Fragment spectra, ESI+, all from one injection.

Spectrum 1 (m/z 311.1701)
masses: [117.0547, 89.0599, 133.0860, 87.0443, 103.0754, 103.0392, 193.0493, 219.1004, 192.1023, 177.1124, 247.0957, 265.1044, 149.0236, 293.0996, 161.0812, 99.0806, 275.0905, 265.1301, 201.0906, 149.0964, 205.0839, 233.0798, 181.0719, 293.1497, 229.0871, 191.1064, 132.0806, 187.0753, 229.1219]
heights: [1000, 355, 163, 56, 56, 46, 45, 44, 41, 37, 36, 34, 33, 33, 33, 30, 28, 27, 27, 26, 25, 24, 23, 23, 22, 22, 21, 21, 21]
ann: ["C5H9O3+", "C4H9O2+", null, "C4H7O2+", "C5H11O2+", "C4H7O3+", null, null, null, null, null, null, null, null, null, null, null, null, null, null, null, null, null, null, null, null, null, null, null]
Call: [M+H]+ of C13H26O8; a weak lead is COC(=O)COCCOCCOCCOCCOCCO or something close to it. It comes off at 3.8 min.
Possible structures for C13H26O8 [M+H]+ (probability): COC(=O)COCCOCCOCCOCCOCCO 0.21 | not listed 0.79

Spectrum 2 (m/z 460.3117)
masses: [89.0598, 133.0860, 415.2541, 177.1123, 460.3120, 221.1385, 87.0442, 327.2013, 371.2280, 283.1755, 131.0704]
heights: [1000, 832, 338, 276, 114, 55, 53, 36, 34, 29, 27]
ann: ["C4H9O2+", null, "C18H39O10+ (loss of C2H7N)", "C8H17O4+", "precursor", "C10H21O5+", "C4H7O2+", null, null, null, null]
Call: [M+NH4]+ of C20H42O10; best candidate, uncertain: PEG-10EO, CCOCCOCCOCCOCCOCCOCCOCCOCCOCCO. Class: Organooxygen compounds. It comes off at 3.8 min.
Possible structures for C20H42O10 [M+NH4]+ (probability): PEG-10EO, CCOCCOCCOCCOCCOCCOCCOCCOCCOCCO 0.55 | not listed 0.45

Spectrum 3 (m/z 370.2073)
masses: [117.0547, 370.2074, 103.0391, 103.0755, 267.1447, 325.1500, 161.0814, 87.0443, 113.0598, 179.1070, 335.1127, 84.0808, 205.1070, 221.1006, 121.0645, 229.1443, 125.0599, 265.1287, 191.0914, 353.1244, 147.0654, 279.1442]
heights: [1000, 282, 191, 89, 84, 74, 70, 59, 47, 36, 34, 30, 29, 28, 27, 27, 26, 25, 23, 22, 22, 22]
ann: ["C5H9O3+", "precursor", "C4H7O3+", "C5H11O2+", "C11H23O7+", "C13H25O9+ (loss of C2H7N)", "C7H13O4+", "C4H7O2+", "C6H9O2+", null, null, null, null, null, null, null, null, null, null, null, null, null]
Call: C15H32NO9+; most likely C15H28O9 as [M+NH4]+. No structure assigned. It comes off at 3.8 min.
Possible structures for C15H28O9 [M+NH4]+ (probability): COC(=O)CCOCCOCCOCCOCCOCC(=O)OC 0.21 | COC(=O)CCOCCOCCOCCOCCOCCC(=O)O 0.13 | not listed 0.66

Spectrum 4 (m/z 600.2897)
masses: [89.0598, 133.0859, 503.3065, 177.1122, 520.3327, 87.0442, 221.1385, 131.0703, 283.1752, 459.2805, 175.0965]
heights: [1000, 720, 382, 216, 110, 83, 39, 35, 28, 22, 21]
ann: ["C4H9O2+", null, "C22H47O12+ (loss of H3NO3S)", "C8H17O4+", null, "C4H7O2+", null, null, null, null, null]
Call: [M+NH4]+ of C22H46O15S; best candidate, uncertain: O=S(=O)(O)OCCOCCOCCOCCOCCOCCOCCOCCOCCOCCOCCO. It comes off at 3.8 min.
Possible structures for C22H46O15S [M+NH4]+ (probability): O=S(=O)(O)OCCOCCOCCOCCOCCOCCOCCOCCOCCOCCOCCO 0.67 | not listed 0.33

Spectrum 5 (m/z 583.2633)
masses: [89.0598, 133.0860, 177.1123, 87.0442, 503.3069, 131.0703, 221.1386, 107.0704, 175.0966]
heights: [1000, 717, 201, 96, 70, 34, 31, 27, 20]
ann: ["C4H9O2+", null, "C8H17O4+", "C4H7O2+", "C22H47O12+ (loss of SO3)", null, null, null, null]
Call: [M+H]+ of C22H46O15S; best candidate, uncertain: O=S(=O)(O)OCCOCCOCCOCCOCCOCCOCCOCCOCCOCCOCCO. Class: Organic sulfuric acids and derivatives. It comes off at 3.8 min.
Possible structures for C22H46O15S [M+H]+ (probability): O=S(=O)(O)OCCOCCOCCOCCOCCOCCOCCOCCOCCOCCOCCO 0.52 | not listed 0.48

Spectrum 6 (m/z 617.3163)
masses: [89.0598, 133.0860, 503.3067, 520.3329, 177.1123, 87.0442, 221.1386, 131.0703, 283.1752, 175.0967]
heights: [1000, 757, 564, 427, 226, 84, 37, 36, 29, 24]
ann: ["C4H9O2+", null, null, null, "C8H17O4+", "C4H7O2+", null, null, null, null]
Call: Tentative composition C22H53N2O15S+. This ion alone may not settle the call. It comes off at 3.9 min.

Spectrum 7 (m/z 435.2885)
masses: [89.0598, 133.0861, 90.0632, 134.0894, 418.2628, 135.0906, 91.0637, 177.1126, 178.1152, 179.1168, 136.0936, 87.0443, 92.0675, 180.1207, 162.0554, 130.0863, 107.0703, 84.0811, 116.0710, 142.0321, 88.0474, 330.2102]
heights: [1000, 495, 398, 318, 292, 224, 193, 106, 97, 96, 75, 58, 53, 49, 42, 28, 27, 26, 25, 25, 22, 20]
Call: Precursor loses NH3 to 418.2628. Low-mass fragments fit 89.0598 C4H9O2+, 87.0443 C4H7O2+. Possible markers: 89.0598 (polyethylene glycol unit). It comes off at 3.9 min.

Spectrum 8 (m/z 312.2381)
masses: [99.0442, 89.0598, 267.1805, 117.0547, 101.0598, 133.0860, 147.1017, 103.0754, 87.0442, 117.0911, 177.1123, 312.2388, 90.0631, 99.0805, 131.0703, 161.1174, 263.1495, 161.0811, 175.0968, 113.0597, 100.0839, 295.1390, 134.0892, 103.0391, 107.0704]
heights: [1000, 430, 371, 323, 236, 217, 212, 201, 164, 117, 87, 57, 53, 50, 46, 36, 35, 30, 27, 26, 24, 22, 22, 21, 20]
ann: ["C5H7O2+", "C4H9O2+", "C12H27O6+ (loss of C2H7N)", "C5H9O3+", "C5H9O2+", null, "C7H15O3+", "C5H11O2+", "C4H7O2+", "C6H13O2+", null, "precursor", null, "C6H11O+", "C6H11O3+", null, null, null, null, null, null, null, null, null, null]
Call: C14H34NO6+; most likely C14H30O6 as [M+NH4]+. No structure assigned. Class: Organooxygen compounds. This scan alone may not settle the call. It comes off at 3.9 min.

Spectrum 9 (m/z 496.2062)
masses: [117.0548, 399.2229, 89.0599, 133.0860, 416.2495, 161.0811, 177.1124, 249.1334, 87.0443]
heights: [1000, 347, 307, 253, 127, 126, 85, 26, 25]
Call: Precursor loses SO3 to 416.2495. Low-mass fragments fit 161.0811 C7H13O4+, 117.0548 C5H9O3+, 89.0599 C4H9O2+. Possible markers: 89.0599 (polyethylene glycol unit). Formula candidates: C17H38NO13S+, score 0.08. It comes off at 3.9 min.

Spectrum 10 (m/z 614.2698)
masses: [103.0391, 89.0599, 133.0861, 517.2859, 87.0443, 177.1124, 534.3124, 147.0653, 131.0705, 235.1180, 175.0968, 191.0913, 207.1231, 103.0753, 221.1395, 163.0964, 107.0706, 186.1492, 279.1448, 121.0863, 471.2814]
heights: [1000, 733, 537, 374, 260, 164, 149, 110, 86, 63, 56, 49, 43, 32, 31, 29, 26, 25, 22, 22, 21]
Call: Precursor loses SO3 to 534.3124. Low-mass fragments fit 147.0653 C6H11O4+, 131.0705 C6H11O3+, 103.0391 C4H7O3+, 89.0599 C4H9O2+, 87.0443 C4H7O2+. Possible markers: 89.0599 (polyethylene glycol unit). Formula candidates: C22H48NO16S+, score 0.08. It comes off at 3.9 min.

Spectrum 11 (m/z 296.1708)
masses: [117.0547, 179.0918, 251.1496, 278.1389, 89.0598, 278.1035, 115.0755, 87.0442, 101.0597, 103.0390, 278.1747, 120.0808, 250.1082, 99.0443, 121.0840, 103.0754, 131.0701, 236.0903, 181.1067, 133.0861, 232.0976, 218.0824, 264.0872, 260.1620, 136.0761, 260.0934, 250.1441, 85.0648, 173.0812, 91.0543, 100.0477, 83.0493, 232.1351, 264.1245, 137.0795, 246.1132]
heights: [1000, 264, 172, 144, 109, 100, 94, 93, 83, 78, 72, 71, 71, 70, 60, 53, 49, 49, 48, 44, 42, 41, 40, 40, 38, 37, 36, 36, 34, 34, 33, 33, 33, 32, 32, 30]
ann: ["C5H9O3+", "C7H15O5+", "C11H23O6+ (loss of CH3NO)", null, "C4H9O2+", null, "C6H11O2+", "C4H7O2+", "C5H9O2+", "C4H7O3+", null, null, null, "C5H7O2+", null, "C5H11O2+", "C6H11O3+", null, "C7H17O5+", null, null, null, null, null, null, null, null, null, null, null, null, null, null, null, null, null]
Call: C12H26NO7+; most likely C12H22O7 as [M+NH4]+. No structure assigned. It comes off at 4.0 min.

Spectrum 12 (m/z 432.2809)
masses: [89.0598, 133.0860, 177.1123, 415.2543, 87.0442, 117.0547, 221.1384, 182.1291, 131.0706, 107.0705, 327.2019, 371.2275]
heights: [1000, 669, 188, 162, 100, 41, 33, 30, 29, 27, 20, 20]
ann: ["C4H9O2+", null, "C8H17O4+", "C18H39O10+ (loss of NH3)", "C4H7O2+", "C5H9O3+", null, null, null, null, null, null]
Call: Likely Nonaethylene glycol, OCCOCCOCCOCCOCCOCCOCCOCCOCCO (C18H38O10, [M+NH4]+). Class: Organooxygen compounds. It comes off at 4.0 min.
Possible structures for C18H38O10 [M+NH4]+ (probability): Nonaethylene glycol, OCCOCCOCCOCCOCCOCCOCCOCCOCCO 0.72 | not listed 0.28

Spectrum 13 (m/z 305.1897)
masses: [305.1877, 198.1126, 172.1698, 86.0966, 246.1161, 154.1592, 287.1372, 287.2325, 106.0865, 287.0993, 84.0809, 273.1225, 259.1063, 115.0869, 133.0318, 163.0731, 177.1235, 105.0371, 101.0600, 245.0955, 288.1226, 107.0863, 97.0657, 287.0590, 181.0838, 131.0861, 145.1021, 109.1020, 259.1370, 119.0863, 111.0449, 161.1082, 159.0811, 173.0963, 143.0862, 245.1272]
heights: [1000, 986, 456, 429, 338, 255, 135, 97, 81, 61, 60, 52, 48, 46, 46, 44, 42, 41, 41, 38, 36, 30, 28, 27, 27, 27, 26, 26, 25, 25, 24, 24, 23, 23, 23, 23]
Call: Precursor loses C3H9N to 246.1161. Low-mass fragments fit 172.1698 C10H22NO+, 154.1592 C10H20N+, 106.0865 C4H12NO2+, 86.0966 C5H12N+, 84.0809 C5H10N+. Possible markers: 86.0966 (leucine or isoleucine immonium). Formula candidates: C14H29N2O3S+, score 0.24. It comes off at 4.0 min.

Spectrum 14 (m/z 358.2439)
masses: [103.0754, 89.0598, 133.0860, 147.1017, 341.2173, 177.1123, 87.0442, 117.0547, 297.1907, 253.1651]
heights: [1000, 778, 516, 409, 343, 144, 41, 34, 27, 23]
ann: ["C5H11O2+", "C4H9O2+", null, "C7H15O3+", "C15H33O8+ (loss of NH3)", "C8H17O4+", "C4H7O2+", null, null, null]
Call: Likely COCCOCCOCCOCCOCCOCCOCCO (C15H32O8, [M+NH4]+). Class: Organooxygen compounds. It comes off at 4.0 min.
Possible structures for C15H32O8 [M+NH4]+ (probability): COCCOCCOCCOCCOCCOCCOCCO 0.76 | not listed 0.24

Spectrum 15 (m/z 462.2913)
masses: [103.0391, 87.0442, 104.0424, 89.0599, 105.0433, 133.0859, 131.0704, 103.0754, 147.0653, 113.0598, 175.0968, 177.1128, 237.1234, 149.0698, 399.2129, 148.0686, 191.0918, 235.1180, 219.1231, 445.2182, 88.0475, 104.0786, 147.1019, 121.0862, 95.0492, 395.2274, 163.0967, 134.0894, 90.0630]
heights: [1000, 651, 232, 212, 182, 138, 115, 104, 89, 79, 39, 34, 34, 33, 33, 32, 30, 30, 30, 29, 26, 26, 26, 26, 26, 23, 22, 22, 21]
ann: ["C4H7O3+", "C4H7O2+", null, "C4H9O2+", null, null, "C6H11O3+", "C5H11O2+", "C6H11O4+", "C6H9O2+", null, null, null, null, null, null, null, null, null, null, null, null, null, null, null, null, null, null, null]
Call: C19H44NO11+; most likely C19H40O11 as [M+NH4]+. No structure assigned. It comes off at 4.0 min.

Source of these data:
Source given for the study: environmental samples
Mass spectrometer: Q Exactive
Study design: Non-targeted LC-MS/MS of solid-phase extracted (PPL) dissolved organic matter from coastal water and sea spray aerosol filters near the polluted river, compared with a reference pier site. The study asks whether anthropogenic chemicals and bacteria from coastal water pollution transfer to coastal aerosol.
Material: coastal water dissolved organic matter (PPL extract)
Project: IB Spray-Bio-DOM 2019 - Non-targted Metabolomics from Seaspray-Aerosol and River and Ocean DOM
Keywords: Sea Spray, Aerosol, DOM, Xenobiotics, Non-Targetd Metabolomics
